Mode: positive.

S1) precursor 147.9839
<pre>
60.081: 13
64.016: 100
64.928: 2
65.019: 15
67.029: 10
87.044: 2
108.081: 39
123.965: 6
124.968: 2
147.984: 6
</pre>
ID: Unknown. tR 414 s.

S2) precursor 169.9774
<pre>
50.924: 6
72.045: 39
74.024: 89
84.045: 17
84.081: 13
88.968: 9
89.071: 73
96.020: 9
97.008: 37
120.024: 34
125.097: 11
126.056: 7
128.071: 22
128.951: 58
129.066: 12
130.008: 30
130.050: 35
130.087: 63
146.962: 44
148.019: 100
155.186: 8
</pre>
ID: Fragments with one fitting formula: 74.024 C2H4NO2+. tR 505 s.

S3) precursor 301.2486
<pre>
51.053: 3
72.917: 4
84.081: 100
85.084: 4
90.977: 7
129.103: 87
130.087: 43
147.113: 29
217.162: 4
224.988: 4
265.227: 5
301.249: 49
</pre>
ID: Tentatively Lys-C10:0, CCCCCCCCCC(=O)NC(CCCCN)C(=O)O (C16H32N2O3, [M+H]+). Likely class: Carboxylic acids and derivatives. (p = 0.64). tR 341 s.
Possible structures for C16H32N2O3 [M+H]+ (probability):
Lys-C10:0, CCCCCCCCCC(=O)NC(CCCCN)C(=O)O: 64%
not listed: 36%
Peak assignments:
m/z 84.081 C5H10N+
m/z 129.103 C6H13N2O+ loss of C10H20O2
m/z 130.087 C6H12NO2+ loss of C10H21NO
m/z 147.113 C6H15N2O2+ loss of C10H18O
m/z 265.227 C16H29N2O+ loss of 2 H2O
m/z 301.249 C16H33N2O3+ (precursor)

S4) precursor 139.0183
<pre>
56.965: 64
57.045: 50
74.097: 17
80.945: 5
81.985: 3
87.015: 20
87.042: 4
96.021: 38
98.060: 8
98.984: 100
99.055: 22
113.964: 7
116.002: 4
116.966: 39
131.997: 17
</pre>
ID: Fragments with one fitting formula: 57.045 C2H5N2+. tR 536 s.

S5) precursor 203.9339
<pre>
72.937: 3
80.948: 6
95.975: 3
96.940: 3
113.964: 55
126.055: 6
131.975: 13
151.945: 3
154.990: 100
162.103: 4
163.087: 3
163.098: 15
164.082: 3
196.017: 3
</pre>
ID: Not annotated. tR 417 s.

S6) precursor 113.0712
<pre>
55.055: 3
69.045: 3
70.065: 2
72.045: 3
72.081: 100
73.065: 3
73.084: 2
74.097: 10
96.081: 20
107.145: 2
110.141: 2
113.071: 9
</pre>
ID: Ion formula probably C5H9N2O+. This spectrum alone may not be enough to confirm it. Some main peaks are unassigned, so the spectrum may be mixed. tR 375 s.

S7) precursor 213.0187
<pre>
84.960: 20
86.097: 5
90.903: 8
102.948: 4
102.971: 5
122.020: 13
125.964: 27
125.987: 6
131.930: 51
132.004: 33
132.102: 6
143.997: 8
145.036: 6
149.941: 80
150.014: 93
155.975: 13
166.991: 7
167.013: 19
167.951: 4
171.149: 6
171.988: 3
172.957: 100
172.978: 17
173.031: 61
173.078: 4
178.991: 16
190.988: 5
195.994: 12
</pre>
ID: Mass differences fit CH2O2 to 167.013. tR 446 s.

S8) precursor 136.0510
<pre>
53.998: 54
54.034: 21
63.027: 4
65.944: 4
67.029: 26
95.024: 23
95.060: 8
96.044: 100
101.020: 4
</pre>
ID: Likely formula C6H5N3O ([M+H]+, ion C6H6N3O+). (p = 0.71). tR 380 s.
Peak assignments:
m/z 53.998 C2NO+ loss of C4H6N2
m/z 54.034 C3H4N+ loss of C3H2N2O
m/z 67.029 C3H3N2+ loss of C3H3NO
m/z 95.024 C4H3N2O+ loss of C2H3N
m/z 96.044 C5H6NO+ loss of CN2

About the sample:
Organism or sample type: Staphylococcus aureus
MS platform: Q Exactive
Preparation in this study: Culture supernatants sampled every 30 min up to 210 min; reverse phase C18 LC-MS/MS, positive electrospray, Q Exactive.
Study design: Exometabolomics of Staphylococcus aureus USA300 grown in two media, RPMI with 10% LB and cation-adjusted Mueller-Hinton broth, sampled over a time course.
Run details: time: 060 min; material: culture supernatant; medium: cation-adjusted Mueller-Hinton broth; method: C18 reverse phase, positive mode, Q Exactive
Dataset: U01 ReDU-MS2 Staphylococcus Aureus USA300 Orbitrap Tandem MS
MassIVE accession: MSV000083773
